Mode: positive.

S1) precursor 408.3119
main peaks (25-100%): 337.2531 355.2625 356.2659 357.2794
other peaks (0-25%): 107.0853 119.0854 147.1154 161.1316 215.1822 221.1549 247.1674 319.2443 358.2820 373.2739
[M+NH4]+ of C24H38O4; a weak lead is 7alpha-hydroxy-3-oxo-5beta-cholan-24-oate, CC(CCC(=O)O)C1CCC2C3C(O)CC4CC(=O)CCC4(C)C3CCC12C or something close to it. Likely class: Steroids and steroid derivatives. tR 357 s.
Possible structures for C24H38O4 [M+NH4]+ (probability): 7alpha-hydroxy-3-oxo-5beta-cholan-24-oate, CC(CCC(=O)O)C1CCC2C3C(O)CC4CC(=O)CCC4(C)C3CCC12C: 0.40 | 12alpha-hydroxy-3-oxo-5beta-cholan-24-oate, CC(CCC(=O)O)C1CCC2C3CCC4CC(=O)CCC4(C)C3CC(O)C12C: 0.24 | 3beta-Hydroxy-11-oxo-5beta-cholan-24-oic Acid, CC(CCC(=O)O)C1CCC2C3CCC4CC(O)CCC4(C)C3C(=O)CC12C: 0.06 | CC(CCC(=O)O)C1CCC2C3CC(=O)C4CC(O)CCC4(C)C3CCC12C: 0.05 | not listed: 0.25
Assigned peaks: 373.2739 C24H37O3+ loss of H2O + NH3 | 355.2625 C24H35O2+ loss of 2 H2O + NH3 | 337.2531 C24H33O+ loss of H9NO3 | 221.1549 C14H21O2+ loss of C10H21NO2 | 119.0854 C9H11+ | 107.0853 C8H11+

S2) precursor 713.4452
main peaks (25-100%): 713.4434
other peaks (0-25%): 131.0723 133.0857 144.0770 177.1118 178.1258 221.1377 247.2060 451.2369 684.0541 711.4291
The ion is C36H66NaO12+. Another ion of the same compound would help confirm this. tR 405 s.

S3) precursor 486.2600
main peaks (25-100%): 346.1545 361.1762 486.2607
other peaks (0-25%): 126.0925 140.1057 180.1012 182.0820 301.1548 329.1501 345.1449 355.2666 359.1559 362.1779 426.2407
C26H36N3O6+; most likely C26H35N3O6 as [M+H]+. No structure assigned. tR 283 s.
Assigned peaks: 486.2607 C26H36N3O6+ (precursor) | 361.1762 C19H25N2O5+ loss of C7H11NO | 345.1449 C18H21N2O5+ loss of C8H15NO | 329.1501 C18H21N2O4+ loss of C8H15NO2 | 301.1548 C17H21N2O3+ loss of C9H15NO3 | 182.0820 C9H12NO3+ | 126.0925 C7H12NO+

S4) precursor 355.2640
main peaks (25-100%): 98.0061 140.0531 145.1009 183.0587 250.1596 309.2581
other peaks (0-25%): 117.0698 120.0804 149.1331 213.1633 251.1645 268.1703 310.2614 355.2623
Neutral losses: CH2O2 to 309.2581. Fragments with one fitting formula: 149.1331 C11H17+, 145.1009 C11H13+, 120.0804 C8H10N+, 117.0698 C9H9+. tR 337 s.

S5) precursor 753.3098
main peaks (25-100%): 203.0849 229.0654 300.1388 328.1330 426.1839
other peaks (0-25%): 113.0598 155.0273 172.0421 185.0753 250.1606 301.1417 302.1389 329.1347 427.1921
Tentatively CC(C)C(NC(=O)N(C)Cc1csc(C(C)(O)CO)n1)C(=O)NC(Cc1ccccc1)CC(O)C(Cc1ccccc1)NC(=O)OCc1cncs1 (C37H48N6O7S2, [M+H]+). Likely class: Carboxylic acids and derivatives. tR 293 s.
Possible structures for C37H48N6O7S2 [M+H]+ (probability): CC(C)C(NC(=O)N(C)Cc1csc(C(C)(O)CO)n1)C(=O)NC(Cc1ccccc1)CC(O)C(Cc1ccccc1)NC(=O)OCc1cncs1: 0.63 | CC(C)C(NC(=O)N(C)Cc1csc(C(C)(C)OO)n1)C(=O)NC(Cc1ccccc1)CC(O)C(Cc1ccccc1)NC(=O)OCc1cncs1: 0.08 | not listed: 0.29
Assigned peaks: 185.0753 C8H13N2OS+ | 172.0421 C7H10NO2S+ | 155.0273 C6H7N2OS+ | 113.0598 C6H9O2+

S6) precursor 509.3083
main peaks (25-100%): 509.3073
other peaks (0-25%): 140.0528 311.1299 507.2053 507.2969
Tentative composition C26H46NaO8+. Another ion of the same compound would help confirm this. tR 364 s.

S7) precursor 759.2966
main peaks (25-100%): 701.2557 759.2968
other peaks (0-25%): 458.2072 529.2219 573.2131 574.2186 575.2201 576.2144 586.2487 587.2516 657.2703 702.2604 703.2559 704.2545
Tentatively Hydroxy Ritonavir, CC(C)C(NC(=O)N(C)Cc1csc(C(C)(C)O)n1)C(=O)NC(Cc1ccccc1)CC(O)C(Cc1ccccc1)NC(=O)OCc1cncs1 (C37H48N6O6S2, [M+Na]+). Likely class: Carboxylic acids and derivatives. tR 317 s.
Possible structures for C37H48N6O6S2 [M+Na]+ (probability): Hydroxy Ritonavir, CC(C)C(NC(=O)N(C)Cc1csc(C(C)(C)O)n1)C(=O)NC(Cc1ccccc1)CC(O)C(Cc1ccccc1)NC(=O)OCc1cncs1: 0.57 | not listed: 0.43
Assigned peaks: 759.2968 C37H48N6NaO6S2+ (precursor) | 704.2545 C34H43N5NaO6S2+ loss of C3H5N

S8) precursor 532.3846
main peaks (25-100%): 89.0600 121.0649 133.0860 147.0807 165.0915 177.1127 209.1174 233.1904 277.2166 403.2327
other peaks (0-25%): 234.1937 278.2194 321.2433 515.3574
Likely CC(C)(C)CC(C)(C)c1ccc(OCCOCCOCCOCCOCCOCCOCCO)cc1 (C28H50O8, [M+NH4]+). Likely class: Benzene and substituted derivatives. tR 401 s.
Possible structures for C28H50O8 [M+NH4]+ (probability): CC(C)(C)CC(C)(C)c1ccc(OCCOCCOCCOCCOCCOCCOCCO)cc1: 0.76 | not listed: 0.24
Assigned peaks: 515.3574 C28H51O8+ loss of NH3 | 403.2327 C20H35O8+ (piece *c1ccc(OCCOCCOCCOCCOCCOCCOCCO)cc1) | 277.2166 C18H29O2+ (piece *CCOCCOc1ccc(C(C)(C)CC(C)(C)C)cc1) | 233.1904 C16H25O+ (piece *CCOc1ccc(C(C)(C)CC(C)(C)C)cc1) | 209.1174 C12H17O3+ | 165.0915 C10H13O2+ | 147.0807 C10H11O+ | 121.0649 C8H9O+

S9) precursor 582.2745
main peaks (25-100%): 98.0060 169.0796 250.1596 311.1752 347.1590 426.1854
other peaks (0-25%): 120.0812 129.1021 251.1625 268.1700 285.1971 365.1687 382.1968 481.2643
Tentatively CNC(=O)NC(C(=O)NC(Cc1ccccc1)CC(O)C(Cc1ccccc1)NC(=O)OCc1cncs1)C(C)C (C30H39N5O5S, [M+H]+). Likely class: Carboxylic acids and derivatives. tR 291 s.
Possible structures for C30H39N5O5S [M+H]+ (probability): CNC(=O)NC(C(=O)NC(Cc1ccccc1)CC(O)C(Cc1ccccc1)NC(=O)OCc1cncs1)C(C)C: 0.65 | not listed: 0.35
Assigned peaks: 481.2643 C27H37N4O2S+ loss of C3H3NO3 | 426.1854 C23H28N3O3S+ loss of C7H12N2O2 | 365.1687 C22H25N2OS+ | 347.1590 C22H23N2S+ | 285.1971 C18H25N2O+ | 169.0796 C8H13N2S+ | 129.1021 C6H13N2O+ | 120.0812 C8H10N+ | 98.0060 C4H4NS+

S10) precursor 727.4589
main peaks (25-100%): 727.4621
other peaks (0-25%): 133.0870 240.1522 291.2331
Tentative composition C37H68NaO12+. Another ion of the same compound would help confirm this. tR 412 s.
Assigned peaks: 727.4621 C37H68NaO12+ (precursor) | 291.2331 C19H31O2+ | 240.1522 C17H20O+• | 133.0870 C6H13O3+

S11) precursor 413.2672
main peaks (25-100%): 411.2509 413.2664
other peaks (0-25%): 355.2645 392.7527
The ion is C24H38NaO4+. tR 338 s.

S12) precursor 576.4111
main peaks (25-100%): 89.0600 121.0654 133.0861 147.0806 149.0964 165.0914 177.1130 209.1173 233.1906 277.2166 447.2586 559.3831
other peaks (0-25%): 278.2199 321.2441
Tentatively Anapoe-X-114, CC(C)(C)CC(C)(C)c1ccc(OCCOCCOCCOCCOCCOCCOCCOCCO)cc1 (C30H54O9, [M+NH4]+). tR 402 s.
Possible structures for C30H54O9 [M+NH4]+ (probability): Anapoe-X-114, CC(C)(C)CC(C)(C)c1ccc(OCCOCCOCCOCCOCCOCCOCCOCCO)cc1: 0.59 | not listed: 0.41
Assigned peaks: 559.3831 C30H55O9+ loss of NH3 | 447.2586 C22H39O9+ loss of C8H19N | 277.2166 C18H29O2+ | 233.1906 C16H25O+ | 209.1173 C12H17O3+ | 177.1130 C8H17O4+ | 165.0914 C10H13O2+ | 149.0964 C10H13O+ | 147.0806 C10H11O+ | 133.0861 C6H13O3+ | 121.0654 C8H9O+ | 89.0600 C4H9O2+

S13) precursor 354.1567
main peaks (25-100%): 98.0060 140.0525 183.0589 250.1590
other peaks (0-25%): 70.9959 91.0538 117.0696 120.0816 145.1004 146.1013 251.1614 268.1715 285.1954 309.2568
Fragments with one fitting formula: 120.0816 C8H10N+, 117.0696 C9H9+, 91.0538 C7H7+. tR 338 s.

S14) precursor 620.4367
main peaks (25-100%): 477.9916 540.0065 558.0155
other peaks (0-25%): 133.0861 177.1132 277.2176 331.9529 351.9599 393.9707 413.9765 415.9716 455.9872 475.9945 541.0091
The ion is C32H62NO10+. A better scan would help confirm this. Much of the strong signal is not assigned to this ion. tR 404 s.

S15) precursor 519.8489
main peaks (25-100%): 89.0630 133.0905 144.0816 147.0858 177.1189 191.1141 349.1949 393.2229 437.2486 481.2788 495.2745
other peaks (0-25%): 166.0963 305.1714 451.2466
Fragments with one fitting formula: 144.0816 C10H10N+. tR 371 s.

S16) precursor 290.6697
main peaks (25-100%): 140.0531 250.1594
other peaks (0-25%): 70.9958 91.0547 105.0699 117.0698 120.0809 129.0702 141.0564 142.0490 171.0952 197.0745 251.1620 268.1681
Unassigned. tR 302 s.

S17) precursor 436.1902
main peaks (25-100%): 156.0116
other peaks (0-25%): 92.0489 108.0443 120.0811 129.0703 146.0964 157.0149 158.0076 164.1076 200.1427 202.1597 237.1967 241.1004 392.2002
Likely CC(C)CN(CC(O)C(Cc1ccccc1)NC(=O)O)S(=O)(=O)c1ccc(N)cc1 (C21H29N3O5S, [M+H]+). Likely class: Benzene and substituted derivatives. tR 307 s.
Possible structures for C21H29N3O5S [M+H]+ (probability): CC(C)CN(CC(O)C(Cc1ccccc1)NC(=O)O)S(=O)(=O)c1ccc(N)cc1: 0.74 | not listed: 0.26
Assigned peaks: 392.2002 C20H30N3O3S+ loss of CO2 | 241.1004 C11H17N2O2S+ (piece *CN(CC(C)C)S(=O)(=O)c1ccc(N)cc1) | 202.1597 C14H20N+ | 156.0116 C6H6NO2S+ (piece *S(=O)(=O)c1ccc(N)cc1) | 146.0964 C10H12N+ | 120.0811 C8H10N+ | 108.0443 C6H6NO+ | 92.0489 C6H6N+ (piece *c1ccc(N)cc1)

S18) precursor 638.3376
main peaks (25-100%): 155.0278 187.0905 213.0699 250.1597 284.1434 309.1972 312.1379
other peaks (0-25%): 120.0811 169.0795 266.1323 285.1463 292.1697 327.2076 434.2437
C34H48N5O5S+; most likely C34H47N5O5S as [M+H]+. No structure assigned. Likely class: Carboxylic acids and derivatives. tR 294 s.
Possible structures for C34H47N5O5S [M+H]+ (probability): CC(=O)NC(Cc1ccccc1)C(O)CC(Cc1ccccc1)NC(=O)C(NC(=O)N(C)Cc1csc(C(C)(C)O)n1)C(C)C (in silico): 0.12 | CC(=O)NC(Cc1ccccc1)CC(O)C(Cc1ccccc1)NC(=O)C(NC(=O)N(C)Cc1csc(C(C)(C)O)n1)C(C)C (in silico): 0.04 | not listed: 0.84
Assigned peaks: 266.1323 C13H20N3OS+ | 187.0905 C8H15N2OS+ | 169.0795 C8H13N2S+ | 155.0278 C6H7N2OS+ | 120.0811 C8H10N+

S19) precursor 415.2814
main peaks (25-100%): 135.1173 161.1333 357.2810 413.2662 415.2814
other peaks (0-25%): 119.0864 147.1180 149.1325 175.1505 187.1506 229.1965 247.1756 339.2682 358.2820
The ion is C24H40NaO4+. tR 334 s.

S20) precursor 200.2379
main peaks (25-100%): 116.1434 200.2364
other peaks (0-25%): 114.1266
The ion is C13H30N+. Likely class: Organonitrogen compounds. tR 273 s.
Assigned peaks: 200.2364 C13H30N+ (precursor) | 116.1434 C7H18N+ loss of C6H12

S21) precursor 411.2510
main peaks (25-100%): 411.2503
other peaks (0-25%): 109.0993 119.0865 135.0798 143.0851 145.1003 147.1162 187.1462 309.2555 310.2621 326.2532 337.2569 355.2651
Tentative composition C24H36NaO4+. tR 340 s.
Assigned peaks: 411.2503 C24H36NaO4+ (precursor) | 147.1162 C11H15+ | 143.0851 C11H11+ | 135.0798 C9H11O+ | 119.0865 C9H11+

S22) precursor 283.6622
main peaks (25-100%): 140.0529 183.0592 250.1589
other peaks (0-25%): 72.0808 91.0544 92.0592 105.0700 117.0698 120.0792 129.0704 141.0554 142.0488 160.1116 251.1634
Fragments with one fitting formula: 72.0808 C4H10N+. tR 281 s.

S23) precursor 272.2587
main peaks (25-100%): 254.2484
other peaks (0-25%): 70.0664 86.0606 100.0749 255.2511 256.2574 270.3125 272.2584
Tentative composition C16H34NO2+. A better scan would help confirm this. tR 315 s.
Assigned peaks: 272.2584 C16H34NO2+ (precursor) | 254.2484 C16H32NO+ loss of H2O | 100.0749 C5H10NO+ loss of C11H24O | 86.0606 C4H8NO+ loss of C12H26O

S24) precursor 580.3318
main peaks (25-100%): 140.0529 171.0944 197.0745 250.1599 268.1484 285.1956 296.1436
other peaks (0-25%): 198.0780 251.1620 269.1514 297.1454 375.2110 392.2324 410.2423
[M+H]+ of C32H45N5O3S; a weak lead is CC(C)c1nc(CN(C)C(=O)NC(C(=O)NC(Cc2ccccc2)CC(O)C(N)Cc2ccccc2)C(C)C)cs1 or something close to it. Likely class: Carboxylic acids and derivatives. tR 361 s.
Possible structures for C32H45N5O3S [M+H]+ (probability): CC(C)c1nc(CN(C)C(=O)NC(C(=O)NC(Cc2ccccc2)CC(O)C(N)Cc2ccccc2)C(C)C)cs1: 0.46 | not listed: 0.54
Assigned peaks: 392.2324 C24H30N3O2+ loss of C8H16N2OS | 268.1484 C13H22N3OS+ | 250.1599 C18H20N+ | 197.0745 C9H13N2OS+ | 171.0944 C8H15N2S+ | 140.0529 C7H10NS+

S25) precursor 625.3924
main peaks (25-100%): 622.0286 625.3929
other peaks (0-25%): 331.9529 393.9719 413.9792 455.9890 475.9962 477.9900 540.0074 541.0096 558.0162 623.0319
The ion is C32H58NaO10+. Another ion of the same compound would help confirm this. Much of the strong signal is not assigned to this ion. tR 403 s.

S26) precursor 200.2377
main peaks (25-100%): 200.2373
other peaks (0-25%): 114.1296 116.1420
The ion is C13H30N+. A better scan would help confirm this. tR 274 s.

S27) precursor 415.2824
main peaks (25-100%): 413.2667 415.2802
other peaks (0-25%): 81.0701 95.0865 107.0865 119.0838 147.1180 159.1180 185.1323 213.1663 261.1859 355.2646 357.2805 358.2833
The ion is C24H40NaO4+. tR 356 s.

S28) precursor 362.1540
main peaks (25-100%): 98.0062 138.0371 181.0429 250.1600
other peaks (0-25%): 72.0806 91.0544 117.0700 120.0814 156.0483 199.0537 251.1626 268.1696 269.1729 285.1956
Candidate ion formulas, none certain: C18H24N3O3S+ (score 0.60, explains 80%). Top candidate: [M+H]+ of C18H23N3O3S. Under C18H24N3O3S+: assigned ions: 268.1696 C18H22NO+, 181.0429 C8H9N2OS+, 156.0483 C7H10NOS+, 138.0371 C7H8NS+, 120.0814 C8H10N+, 117.0700 C9H9+, 98.0062 C4H4NS+, 91.0544 C7H7+, 72.0806 C4H10N+. tR 300 s.

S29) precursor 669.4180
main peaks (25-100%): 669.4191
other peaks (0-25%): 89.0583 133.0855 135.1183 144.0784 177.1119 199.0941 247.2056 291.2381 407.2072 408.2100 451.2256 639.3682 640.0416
The ion is C34H62NaO11+. Another ion of the same compound would help confirm this. tR 407 s.

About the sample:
Organism or sample type: Homo sapiens
Mass spectrometer: maXis
Study design: Fecal samples from people with HIV who use opioids and methamphetamine were profiled by untargeted metabolomics. Each sample was run with and without a buffer, alongside blanks and standard mixes. The design mainly compares the two preparations.
Preparation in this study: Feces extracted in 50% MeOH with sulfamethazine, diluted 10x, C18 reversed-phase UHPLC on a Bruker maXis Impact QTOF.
Run details: clinical group: HIV infection with opioid and methamphetamine addiction; treatment: with buffer; extract: 50% methanol; material: feces; method: C18 RP-UHPLC, Bruker maXis Impact
Title: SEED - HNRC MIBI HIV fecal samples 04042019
Keywords: CMI, SEED, HIV, fecal, Human
